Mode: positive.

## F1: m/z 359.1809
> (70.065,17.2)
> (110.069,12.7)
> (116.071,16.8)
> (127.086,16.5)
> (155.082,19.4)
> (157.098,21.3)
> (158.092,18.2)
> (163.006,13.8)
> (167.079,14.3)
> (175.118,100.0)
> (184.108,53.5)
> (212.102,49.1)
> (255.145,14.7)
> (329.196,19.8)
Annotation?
Small ions: 155.082 C7H11N2O2+, 116.071 C5H10NO2+, 70.065 C4H8N+.

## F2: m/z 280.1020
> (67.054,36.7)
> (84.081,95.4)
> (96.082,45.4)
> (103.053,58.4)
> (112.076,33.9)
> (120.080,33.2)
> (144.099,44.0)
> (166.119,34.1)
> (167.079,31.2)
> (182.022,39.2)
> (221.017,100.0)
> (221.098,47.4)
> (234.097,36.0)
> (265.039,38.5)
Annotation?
Losses from the precursor: CH2O2 to 234.097. Small ions: 112.076 C6H10NO+, 84.081 C5H10N+, 67.054 C5H7+.

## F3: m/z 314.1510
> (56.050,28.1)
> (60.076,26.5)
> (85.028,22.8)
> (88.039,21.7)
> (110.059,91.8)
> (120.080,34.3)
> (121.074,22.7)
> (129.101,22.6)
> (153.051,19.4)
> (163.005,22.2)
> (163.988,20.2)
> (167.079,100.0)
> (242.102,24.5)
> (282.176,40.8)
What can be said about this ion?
Small ions: 120.080 C8H10N+, 88.039 C3H6NO2+, 85.028 C4H5O2+, 56.050 C3H6N+.

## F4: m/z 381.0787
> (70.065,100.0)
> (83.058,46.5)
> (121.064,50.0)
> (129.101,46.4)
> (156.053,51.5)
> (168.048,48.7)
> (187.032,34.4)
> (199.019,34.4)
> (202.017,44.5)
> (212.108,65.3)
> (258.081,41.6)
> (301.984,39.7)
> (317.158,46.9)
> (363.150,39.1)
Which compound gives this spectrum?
Small ions: 70.065 C4H8N+.

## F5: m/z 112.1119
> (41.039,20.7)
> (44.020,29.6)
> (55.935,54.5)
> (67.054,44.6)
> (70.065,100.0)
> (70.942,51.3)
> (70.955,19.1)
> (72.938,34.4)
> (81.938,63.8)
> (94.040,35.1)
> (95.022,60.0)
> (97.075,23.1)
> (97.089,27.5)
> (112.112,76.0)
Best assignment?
Likely formula C7H13N ([M+H]+, ion C7H14N+). Some main peaks are unassigned, so the spectrum may be mixed.

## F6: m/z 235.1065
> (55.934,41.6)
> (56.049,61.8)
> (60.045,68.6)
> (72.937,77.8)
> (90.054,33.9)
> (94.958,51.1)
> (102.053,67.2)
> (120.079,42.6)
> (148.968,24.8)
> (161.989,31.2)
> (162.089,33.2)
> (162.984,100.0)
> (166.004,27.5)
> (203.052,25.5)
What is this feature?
Small ions: 90.054 C3H8NO2+, 60.045 C2H6NO+, 56.049 C3H6N+.

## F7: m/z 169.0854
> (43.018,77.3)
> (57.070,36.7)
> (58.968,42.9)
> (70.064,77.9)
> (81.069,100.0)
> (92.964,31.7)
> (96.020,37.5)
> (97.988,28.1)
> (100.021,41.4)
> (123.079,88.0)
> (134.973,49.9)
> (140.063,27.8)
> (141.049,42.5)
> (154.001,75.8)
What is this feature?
Losses from the precursor: CH2O2 to 123.079. Small ions: 81.069 C6H9+, 57.070 C4H9+, 43.018 C2H3O+.

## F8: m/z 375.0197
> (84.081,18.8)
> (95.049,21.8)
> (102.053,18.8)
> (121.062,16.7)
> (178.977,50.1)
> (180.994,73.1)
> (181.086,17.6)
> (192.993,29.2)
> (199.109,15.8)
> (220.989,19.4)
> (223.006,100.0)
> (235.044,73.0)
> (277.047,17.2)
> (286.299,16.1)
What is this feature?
Small ions: 84.081 C5H10N+.

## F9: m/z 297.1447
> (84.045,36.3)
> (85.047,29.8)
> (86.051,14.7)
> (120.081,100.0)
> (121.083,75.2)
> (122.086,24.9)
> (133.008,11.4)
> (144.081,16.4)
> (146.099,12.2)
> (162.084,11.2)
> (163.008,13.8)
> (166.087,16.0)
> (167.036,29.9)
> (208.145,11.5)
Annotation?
Small ions: 144.081 C10H10N+, 120.081 C8H10N+, 84.045 C4H6NO+.

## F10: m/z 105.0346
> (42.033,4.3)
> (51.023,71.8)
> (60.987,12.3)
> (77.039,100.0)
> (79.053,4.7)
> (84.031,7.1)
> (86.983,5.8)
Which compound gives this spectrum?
Small ions: 77.039 C6H5+, 51.023 C4H3+.

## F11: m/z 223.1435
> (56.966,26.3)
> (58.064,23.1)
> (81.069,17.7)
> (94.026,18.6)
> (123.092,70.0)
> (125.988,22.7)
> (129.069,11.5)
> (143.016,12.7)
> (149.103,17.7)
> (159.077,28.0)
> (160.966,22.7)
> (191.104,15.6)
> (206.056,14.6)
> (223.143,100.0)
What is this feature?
Best ion formula, uncertain: C12H19N2O2+.

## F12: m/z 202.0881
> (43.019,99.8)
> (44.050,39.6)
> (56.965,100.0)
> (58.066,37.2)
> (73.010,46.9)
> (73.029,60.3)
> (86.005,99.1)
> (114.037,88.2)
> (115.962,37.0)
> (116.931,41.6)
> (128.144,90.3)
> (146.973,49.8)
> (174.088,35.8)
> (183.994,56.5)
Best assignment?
Small ions: 73.029 C3H5O2+, 58.066 C3H8N+, 44.050 C2H6N+.

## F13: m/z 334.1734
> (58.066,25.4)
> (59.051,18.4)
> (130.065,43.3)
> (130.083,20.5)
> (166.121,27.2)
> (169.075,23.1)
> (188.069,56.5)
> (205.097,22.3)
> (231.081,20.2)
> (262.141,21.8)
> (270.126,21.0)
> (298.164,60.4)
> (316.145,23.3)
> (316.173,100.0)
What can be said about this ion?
Small ions: 130.065 C9H8N+, 58.066 C3H8N+.

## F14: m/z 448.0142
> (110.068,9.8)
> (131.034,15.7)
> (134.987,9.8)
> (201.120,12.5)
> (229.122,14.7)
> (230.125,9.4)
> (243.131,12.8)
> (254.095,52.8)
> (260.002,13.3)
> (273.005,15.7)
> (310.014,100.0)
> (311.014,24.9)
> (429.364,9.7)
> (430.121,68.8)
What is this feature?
Not annotated.

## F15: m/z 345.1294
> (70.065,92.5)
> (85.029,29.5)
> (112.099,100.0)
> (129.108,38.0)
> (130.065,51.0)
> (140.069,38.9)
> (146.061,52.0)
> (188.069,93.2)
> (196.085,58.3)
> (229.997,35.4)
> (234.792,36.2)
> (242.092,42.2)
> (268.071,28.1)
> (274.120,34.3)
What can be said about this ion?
Small ions: 130.065 C9H8N+, 85.029 C4H5O2+, 70.065 C4H8N+.

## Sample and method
Sample origin: Homo sapiens
Mass spectrometer: 6545 Q-TOF LC/MS
Study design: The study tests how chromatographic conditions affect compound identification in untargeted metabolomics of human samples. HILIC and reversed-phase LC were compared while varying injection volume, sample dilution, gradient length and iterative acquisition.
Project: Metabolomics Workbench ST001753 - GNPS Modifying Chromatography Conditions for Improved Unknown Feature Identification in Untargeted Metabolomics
Tags: GNPS
